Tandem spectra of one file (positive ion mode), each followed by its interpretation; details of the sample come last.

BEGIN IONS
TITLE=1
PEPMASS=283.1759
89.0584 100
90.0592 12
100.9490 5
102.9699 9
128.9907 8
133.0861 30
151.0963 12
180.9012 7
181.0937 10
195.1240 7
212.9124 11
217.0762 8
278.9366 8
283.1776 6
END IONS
Ranked ion formulas (unconfirmed): C12H27O7+, score 0.27. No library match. It comes off at 2.1 min.

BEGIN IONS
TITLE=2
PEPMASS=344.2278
89.0573 51
95.0589 8
104.0852 8
133.0854 50 C6H13O3+ (piece *CCOCCOCCO)
134.0824 13
177.1116 46 C8H17O4+ (piece *CCOCCOCCOCCO)
211.1430 11
213.1417 8
239.1514 9
283.1768 12 C12H27O7+ (piece *OCCOCCOCCOCCOCCOCCO)
315.8842 10
319.0545 10
327.2026 100 C14H31O8+ (NH3 lost)
328.2043 11
END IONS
Likely heptaethylene glycol, OCCOCCOCCOCCOCCOCCOCCO (C14H30O8, [M+NH4]+). Likely class: Organooxygen compounds. This scan alone may not settle the call. It comes off at 2.3 min.
Structure candidates for C14H30O8 [M+NH4]+, most likely first: 89% heptaethylene glycol, OCCOCCOCCOCCOCCOCCOCCO; 11% none of these

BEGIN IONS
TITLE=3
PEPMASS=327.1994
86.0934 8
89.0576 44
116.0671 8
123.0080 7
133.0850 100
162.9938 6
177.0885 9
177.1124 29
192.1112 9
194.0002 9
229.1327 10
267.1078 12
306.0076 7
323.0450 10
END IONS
Tentatively Dodecylbenzenesulfonic acid, CCCCCCCCCCCCc1ccc(S(=O)(=O)O)cc1 or a related isomer (C18H30O3S, [M+H]+). Some main peaks are unassigned, so the spectrum may be mixed. It comes off at 2.3 min.

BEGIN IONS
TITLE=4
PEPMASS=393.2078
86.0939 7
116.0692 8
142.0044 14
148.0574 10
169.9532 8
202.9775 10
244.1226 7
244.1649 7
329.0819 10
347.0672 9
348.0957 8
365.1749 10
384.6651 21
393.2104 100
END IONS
Losses from the precursor: C2H4 to 365.1749. No formula scored well. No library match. It comes off at 2.4 min.

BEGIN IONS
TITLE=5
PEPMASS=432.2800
89.0594 100 C4H9O2+
129.0537 16 C6H9O3+
132.1026 16
133.0853 90 C6H13O3+
167.1588 19
177.0870 18
177.1138 83
194.0841 19
255.0937 16
371.2256 45 C16H35O9+ (C2H7NO lost)
389.1012 19
415.2564 46 C18H39O10+ (NH3 lost)
424.4402 16
430.7032 16
END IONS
Best ion formula, uncertain: C18H42NO10+. This spectrum alone may not be enough to confirm it. It comes off at 2.4 min.

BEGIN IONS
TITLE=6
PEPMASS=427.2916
84.9596 6
86.0943 11
102.0578 7
110.0730 5
177.0417 8
185.1646 10 C10H21N2O+
215.1398 100 C10H19N2O3+
216.1384 13 C14H18NO+
222.1146 6
310.2177 6
328.2136 6
332.0893 7
357.2326 6
374.9978 6
END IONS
Ion C21H39N4O5+, likely [M+H]+ of C21H38N4O5; structure open. This scan alone may not settle the call. It comes off at 2.5 min.
Structure candidates for C21H38N4O5 [M+H]+, most likely first: 9% CC(C)CC(NC(=O)C(N)C(C)C)C(=O)N1CCCC1C(=O)NC(C(=O)O)C(C)C; 5% CCC(C)C(NC(=O)C(N)C(C)C)C(=O)N1CCCC1C(=O)NC(C(=O)O)C(C)C (in silico); 86% none of these

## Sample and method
Instrument: maXis 4G
Study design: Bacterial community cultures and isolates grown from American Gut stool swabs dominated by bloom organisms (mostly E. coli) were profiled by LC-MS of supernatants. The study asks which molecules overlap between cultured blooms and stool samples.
Run type: blank
Title: AMG Bloom Attack
Repository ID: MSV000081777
